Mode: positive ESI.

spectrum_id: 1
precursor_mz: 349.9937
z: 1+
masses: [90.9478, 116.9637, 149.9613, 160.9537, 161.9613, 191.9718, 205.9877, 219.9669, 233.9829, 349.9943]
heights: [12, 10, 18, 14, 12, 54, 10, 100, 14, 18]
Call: Likely inorganic or metal-containing ion. Eluted at 2.7 min.

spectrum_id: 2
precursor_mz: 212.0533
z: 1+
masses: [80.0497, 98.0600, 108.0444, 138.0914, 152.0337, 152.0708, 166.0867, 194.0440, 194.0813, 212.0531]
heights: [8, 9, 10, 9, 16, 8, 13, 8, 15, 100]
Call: Ion formula C7H11NNaO5+; adduct and structure open. This ion alone may not settle the call. Eluted at 3.5 min.

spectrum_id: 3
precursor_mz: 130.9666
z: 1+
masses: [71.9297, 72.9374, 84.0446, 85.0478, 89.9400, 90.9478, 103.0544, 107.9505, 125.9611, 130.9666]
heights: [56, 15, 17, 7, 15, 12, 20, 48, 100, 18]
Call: Likely inorganic or metal-containing ion. Eluted at 3.5 min.

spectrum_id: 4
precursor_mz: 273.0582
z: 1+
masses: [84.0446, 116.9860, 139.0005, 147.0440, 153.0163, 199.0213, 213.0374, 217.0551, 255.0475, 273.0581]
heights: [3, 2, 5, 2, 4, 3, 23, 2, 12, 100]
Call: Likely formula C9H14O8 ([M+Na]+, ion C9H14NaO8+). Eluted at 3.1 min.
Fragment ions: 139.0005 C4H4NaO4+ | 147.0440 C9H7O2+ | 153.0163 C5H6NaO4+ | 199.0213 C6H8NaO6+ (C3H6O2 lost) | 213.0374 C7H10NaO6+ (C2H4O2 lost) | 255.0475 C9H12NaO7+ (H2O lost) | 273.0581 C9H14NaO8+ precursor

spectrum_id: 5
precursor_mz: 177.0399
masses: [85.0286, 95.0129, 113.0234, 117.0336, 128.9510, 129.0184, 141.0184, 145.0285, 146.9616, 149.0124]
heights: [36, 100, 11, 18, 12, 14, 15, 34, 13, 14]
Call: Tentatively Ascorbic acid, O=C1OC(C(O)CO)C(O)=C1O or a related isomer (C6H8O6, [M+H]+). A better scan would help confirm this. Eluted at 3.0 min.
Chance of each structure for C6H8O6 [M+H]+: 0.41 Ascorbic acid, O=C1OC(C(O)CO)C(O)=C1O | 0.17 O=C1OC(CO)C(O)C(O)C1=O | 0.04 4,5-dehydro-glucuronic acid, O=C(O)C1=CC(O)C(O)C(O)O1 | 0.38 something else
Fragment ions: 85.0286 C4H5O2+ (C2H4O4 lost) | 95.0129 C5H3O2+ (CH6O4 lost) | 113.0234 C5H5O3+ (CH2O2 + H2O lost) | 129.0184 C5H5O4+ (CH4O2 lost) | 141.0184 C6H5O4+ (2 H2O lost)

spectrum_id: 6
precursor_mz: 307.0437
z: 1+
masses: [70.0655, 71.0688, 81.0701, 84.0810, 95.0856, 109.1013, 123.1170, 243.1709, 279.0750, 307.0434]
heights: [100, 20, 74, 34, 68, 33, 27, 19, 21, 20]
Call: [M+K]+ of C10H12N4O5; best candidate, uncertain: Inosine, O=c1nc[nH]c2c1ncn2C1OC(CO)C(O)C1O. This ion alone may not settle the call. Eluted at 3.3 min.
Fragment ions: 70.0655 C4H8N+ | 81.0701 C6H9+ | 84.0810 C5H10N+ | 95.0856 C7H11+ | 307.0434 C10H12KN4O5+ precursor

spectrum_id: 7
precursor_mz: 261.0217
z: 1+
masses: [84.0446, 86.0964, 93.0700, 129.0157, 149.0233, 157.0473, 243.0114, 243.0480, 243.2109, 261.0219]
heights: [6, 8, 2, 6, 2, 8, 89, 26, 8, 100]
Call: Likely formula C7H10O9 ([M+Na]+, ion C7H10NaO9+). Eluted at 3.1 min.
Fragment ions: 129.0157 C3H6NaO4+ | 243.0114 C7H8NaO8+ (H2O lost) | 261.0219 C7H10NaO9+ precursor

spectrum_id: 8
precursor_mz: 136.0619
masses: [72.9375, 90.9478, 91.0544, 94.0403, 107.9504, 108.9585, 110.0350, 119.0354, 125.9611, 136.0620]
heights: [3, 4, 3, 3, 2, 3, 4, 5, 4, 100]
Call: Ion formula C5H6N5+; adduct and structure open. Eluted at 3.1 min.

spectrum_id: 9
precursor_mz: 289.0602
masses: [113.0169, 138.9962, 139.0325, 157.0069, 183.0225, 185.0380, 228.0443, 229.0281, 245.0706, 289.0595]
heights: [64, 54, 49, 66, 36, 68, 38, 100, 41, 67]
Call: Likely formula C9H12N4O5S ([M+H]+, ion C9H13N4O5S+). Eluted at 3.0 min.
Fragment ions: 113.0169 C4H5N2S+ | 138.9962 C5H3N2OS+ | 139.0325 C6H7N2S+ | 157.0069 C5H5N2O2S+ | 183.0225 C7H7N2O2S+ | 185.0380 C7H9N2O2S+ | 228.0443 C8H10N3O3S+ (CH3NO2 lost) | 229.0281 C8H9N2O4S+ (CH4N2O lost) | 245.0706 C8H13N4O3S+ (CO2 lost) | 289.0595 C9H13N4O5S+ precursor

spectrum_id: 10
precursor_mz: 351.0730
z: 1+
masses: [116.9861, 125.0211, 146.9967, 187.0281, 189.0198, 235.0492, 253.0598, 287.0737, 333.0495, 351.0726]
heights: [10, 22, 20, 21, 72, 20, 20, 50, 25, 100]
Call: Likely metal adduct ion. Eluted at 2.6 min.

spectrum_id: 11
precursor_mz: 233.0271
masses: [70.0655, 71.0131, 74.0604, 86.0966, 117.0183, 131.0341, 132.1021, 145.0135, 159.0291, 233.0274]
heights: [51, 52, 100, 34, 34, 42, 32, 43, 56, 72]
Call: Fragments with one fitting formula: 71.0131 C3H3O2+. Eluted at 3.0 min.

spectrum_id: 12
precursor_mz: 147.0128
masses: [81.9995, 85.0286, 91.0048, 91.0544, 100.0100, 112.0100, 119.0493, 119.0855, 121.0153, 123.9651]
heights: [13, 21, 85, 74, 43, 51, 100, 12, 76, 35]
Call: Fragments with one fitting formula: 85.0286 C4H5O2+. Eluted at 2.7 min.

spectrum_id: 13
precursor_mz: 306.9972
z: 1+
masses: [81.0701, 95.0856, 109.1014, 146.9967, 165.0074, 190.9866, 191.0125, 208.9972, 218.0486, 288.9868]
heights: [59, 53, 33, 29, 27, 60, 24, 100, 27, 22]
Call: Likely metal adduct ion. Eluted at 2.6 min.

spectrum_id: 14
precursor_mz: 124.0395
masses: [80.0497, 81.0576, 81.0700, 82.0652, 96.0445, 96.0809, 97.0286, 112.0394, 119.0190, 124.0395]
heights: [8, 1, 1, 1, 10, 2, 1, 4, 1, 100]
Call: Likely formula C6H5NO2 ([M+H]+, ion C6H6NO2+). Eluted at 3.0 min.
Fragment ions: 80.0497 C5H6N+ (CO2 lost) | 96.0445 C5H6NO+ (CO lost) | 97.0286 C5H5O2+ (HCN lost) | 124.0395 C6H6NO2+ precursor

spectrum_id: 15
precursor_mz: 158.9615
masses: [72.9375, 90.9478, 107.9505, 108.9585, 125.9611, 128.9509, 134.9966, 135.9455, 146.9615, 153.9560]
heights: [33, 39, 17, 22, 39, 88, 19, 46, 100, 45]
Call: Likely inorganic or metal-containing ion. Eluted at 3.0 min.

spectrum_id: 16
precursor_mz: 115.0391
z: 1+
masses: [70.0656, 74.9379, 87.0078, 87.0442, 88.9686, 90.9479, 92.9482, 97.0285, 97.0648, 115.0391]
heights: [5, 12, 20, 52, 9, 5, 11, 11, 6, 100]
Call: Likely formula C5H6O3 ([M+H]+, ion C5H7O3+). A better scan would help confirm this. Eluted at 3.3 min.
Chance of each structure for C5H6O3 [M+H]+: 0.08 4-hydroxy-2,3-dihydropyran-6-one, O=C1C=C(O)CCO1 | 0.04 2,3-dihydro-1,4-dioxepin-5-one, O=C1C=COCCO1 | 0.04 CC1=C(O)C(=O)CO1 | 0.84 something else
Fragment ions: 87.0078 C3H3O3+ (C2H4 lost) | 87.0442 C4H7O2+ (CO lost) | 97.0285 C5H5O2+ (H2O lost) | 115.0391 C5H7O3+ precursor

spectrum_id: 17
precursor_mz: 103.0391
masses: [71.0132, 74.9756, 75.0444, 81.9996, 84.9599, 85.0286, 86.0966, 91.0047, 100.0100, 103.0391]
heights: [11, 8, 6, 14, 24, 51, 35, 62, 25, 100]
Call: Mass differences fit H2O to 85.0286, CH4O to 71.0132. Fragments with one fitting formula: 85.0286 C4H5O2+, 75.0444 C3H7O2+, 71.0132 C3H3O2+. Eluted at 2.8 min.

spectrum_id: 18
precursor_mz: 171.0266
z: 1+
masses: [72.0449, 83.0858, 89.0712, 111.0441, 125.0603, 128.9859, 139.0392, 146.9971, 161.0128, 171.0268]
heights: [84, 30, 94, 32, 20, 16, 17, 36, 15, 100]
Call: Ion formula probably C5H8NaO5+. This ion alone may not settle the call. Some main peaks are unassigned, so the spectrum may be mixed. Eluted at 2.6 min.

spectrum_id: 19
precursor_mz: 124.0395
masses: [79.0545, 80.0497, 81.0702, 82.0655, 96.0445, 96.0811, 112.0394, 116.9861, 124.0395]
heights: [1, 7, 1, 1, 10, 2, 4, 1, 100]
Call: Likely formula C6H5NO2 ([M+H]+, ion C6H6NO2+). Eluted at 3.4 min.
Fragment ions: 80.0497 C5H6N+ (CO2 lost) | 96.0445 C5H6NO+ (CO lost) | 124.0395 C6H6NO2+ precursor

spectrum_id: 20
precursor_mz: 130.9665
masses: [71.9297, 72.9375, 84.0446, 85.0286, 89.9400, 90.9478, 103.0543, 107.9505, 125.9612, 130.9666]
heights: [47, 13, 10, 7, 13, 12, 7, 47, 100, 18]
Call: Likely inorganic or metal-containing ion. Eluted at 2.9 min.

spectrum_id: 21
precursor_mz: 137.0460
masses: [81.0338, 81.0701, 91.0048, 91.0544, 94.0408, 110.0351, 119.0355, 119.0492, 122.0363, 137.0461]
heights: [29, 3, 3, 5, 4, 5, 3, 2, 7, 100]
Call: Likely formula C5H4N4O ([M+H]+, ion C5H5N4O+). Eluted at 2.6 min.

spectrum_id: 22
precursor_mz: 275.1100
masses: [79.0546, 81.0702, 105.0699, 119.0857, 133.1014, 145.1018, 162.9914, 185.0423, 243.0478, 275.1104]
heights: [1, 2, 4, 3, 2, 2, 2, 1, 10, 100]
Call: Ion formula C10H20NaO7+; adduct and structure open. A better scan would help confirm this. Eluted at 2.8 min.

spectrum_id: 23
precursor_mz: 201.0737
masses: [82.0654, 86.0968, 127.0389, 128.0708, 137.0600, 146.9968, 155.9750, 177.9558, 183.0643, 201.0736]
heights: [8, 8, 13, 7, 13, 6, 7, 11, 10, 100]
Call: Mass differences fit H2O to 183.0643. Fragments with one fitting formula: 128.0708 C6H10NO2+, 82.0654 C5H8N+. Eluted at 2.7 min.

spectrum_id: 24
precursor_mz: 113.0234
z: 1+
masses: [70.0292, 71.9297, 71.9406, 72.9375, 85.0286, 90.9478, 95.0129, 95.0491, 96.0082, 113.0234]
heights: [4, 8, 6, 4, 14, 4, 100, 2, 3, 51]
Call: Tentatively 2-Furoic acid, O=C(O)c1ccco1 or a related isomer (C5H4O3, [M+H]+). Eluted at 2.7 min.
Chance of each structure for C5H4O3 [M+H]+: 0.42 2-Furoic acid, O=C(O)c1ccco1 | 0.03 3-Furoic acid, O=C(O)c1ccoc1 | 0.55 something else
Fragment ions: 85.0286 C4H5O2+ (CO lost) | 95.0129 C5H3O2+ (H2O lost) | 113.0234 C5H5O3+ precursor

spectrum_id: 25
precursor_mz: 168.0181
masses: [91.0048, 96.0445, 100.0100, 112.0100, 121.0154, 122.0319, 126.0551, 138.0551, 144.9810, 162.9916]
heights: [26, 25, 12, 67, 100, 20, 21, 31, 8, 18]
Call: Not annotated. Eluted at 2.7 min.

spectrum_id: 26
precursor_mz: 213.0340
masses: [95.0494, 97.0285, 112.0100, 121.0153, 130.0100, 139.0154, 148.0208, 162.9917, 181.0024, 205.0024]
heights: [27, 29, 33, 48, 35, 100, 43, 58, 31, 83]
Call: Fragments with one fitting formula: 97.0285 C5H5O2+, 95.0494 C6H7O+. Eluted at 2.6 min.

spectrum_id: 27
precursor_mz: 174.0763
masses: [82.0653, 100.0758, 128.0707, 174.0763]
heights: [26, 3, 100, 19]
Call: Likely formula C7H11NO4 ([M+H]+, ion C7H12NO4+). Likely class: Carboxylic acids and derivatives. Eluted at 3.0 min.
Fragment ions: 82.0653 C5H8N+ (C2H4O4 lost) | 128.0707 C6H10NO2+ (CH2O2 lost) | 174.0763 C7H12NO4+ precursor

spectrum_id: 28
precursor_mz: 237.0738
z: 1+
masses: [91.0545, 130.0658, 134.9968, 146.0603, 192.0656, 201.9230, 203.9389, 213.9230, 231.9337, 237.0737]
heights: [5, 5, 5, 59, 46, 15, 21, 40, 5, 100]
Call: Fragments with one fitting formula: 130.0658 C9H8N+, 91.0545 C7H7+. Eluted at 3.2 min.

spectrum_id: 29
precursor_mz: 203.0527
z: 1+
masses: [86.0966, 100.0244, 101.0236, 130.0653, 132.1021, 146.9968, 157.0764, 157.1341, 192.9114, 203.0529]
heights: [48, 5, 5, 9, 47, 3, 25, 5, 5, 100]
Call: Fragments with one fitting formula: 157.0764 C10H9N2+, 130.0653 C9H8N+. Eluted at 3.5 min.

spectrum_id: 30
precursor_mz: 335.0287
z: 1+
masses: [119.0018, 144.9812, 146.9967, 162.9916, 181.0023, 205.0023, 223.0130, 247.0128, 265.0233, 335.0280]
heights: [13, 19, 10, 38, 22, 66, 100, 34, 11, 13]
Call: Likely metal adduct ion. Eluted at 2.8 min.

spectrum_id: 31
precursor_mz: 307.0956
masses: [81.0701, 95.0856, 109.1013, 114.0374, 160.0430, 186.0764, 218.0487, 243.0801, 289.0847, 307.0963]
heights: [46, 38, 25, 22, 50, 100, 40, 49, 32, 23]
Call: Ion formula probably C11H19N2O6S+. Eluted at 2.9 min.
Fragment ions: 81.0701 C6H9+ | 95.0856 C7H11+ | 109.1013 C8H13+ | 114.0374 C5H8NS+ | 160.0430 C6H10NO2S+ | 186.0764 C8H12NO4+ | 218.0487 C8H12NO4S+ (C3H7NO2 lost) | 243.0801 C10H15N2O3S+ (CH2O2 + H2O lost) | 289.0847 C11H17N2O5S+ (H2O lost) | 307.0963 C11H19N2O6S+ precursor

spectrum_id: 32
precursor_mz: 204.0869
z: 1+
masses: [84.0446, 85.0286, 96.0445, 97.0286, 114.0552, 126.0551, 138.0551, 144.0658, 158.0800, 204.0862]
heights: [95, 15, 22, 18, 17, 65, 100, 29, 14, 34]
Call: [M+H-H2O]+ of C8H15NO6; probably N-acetylglucosamine, CC(=O)NC1C(O)OC(CO)C(O)C1O or a near isomer. Eluted at 2.7 min.
Chance of each structure for C8H15NO6 [M+H-H2O]+: 0.44 N-acetylglucosamine, CC(=O)NC1C(O)OC(CO)C(O)C1O | 0.05 N-Acetyl-D-Mannosamine, CC(=O)NC(C=O)C(O)C(O)C(O)CO | 0.51 something else
Fragment ions: 84.0446 C4H6NO+ | 85.0286 C4H5O2+ | 96.0445 C5H6NO+ | 97.0286 C5H5O2+ | 114.0552 C5H8NO2+ (C3H6O3 lost) | 126.0551 C6H8NO2+ (C2H6O3 lost) | 138.0551 C7H8NO2+ (CH6O3 lost) | 144.0658 C6H10NO3+ (C2H4O2 lost) | 204.0862 C8H14NO5+ precursor

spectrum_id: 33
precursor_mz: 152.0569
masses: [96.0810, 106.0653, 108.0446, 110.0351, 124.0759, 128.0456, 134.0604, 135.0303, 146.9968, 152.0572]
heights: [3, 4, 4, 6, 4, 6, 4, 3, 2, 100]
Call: Ion formula C5H6N5O+; adduct and structure open. Eluted at 2.9 min.

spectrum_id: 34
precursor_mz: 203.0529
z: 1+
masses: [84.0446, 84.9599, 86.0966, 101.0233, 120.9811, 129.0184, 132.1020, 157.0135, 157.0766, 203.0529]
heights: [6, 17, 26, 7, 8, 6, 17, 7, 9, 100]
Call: Fragments with one fitting formula: 157.0766 C10H9N2+, 157.0135 C6H5O5+, 84.0446 C4H6NO+. Eluted at 3.0 min.

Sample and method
Source given for the study: Solanum lycopersicum
Instrument: Q Exactive
Method: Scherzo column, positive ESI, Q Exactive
Material: soil
Extract: methanol-water (1:1)
Dataset: Tomato Endophyte Positive Mode
Accession: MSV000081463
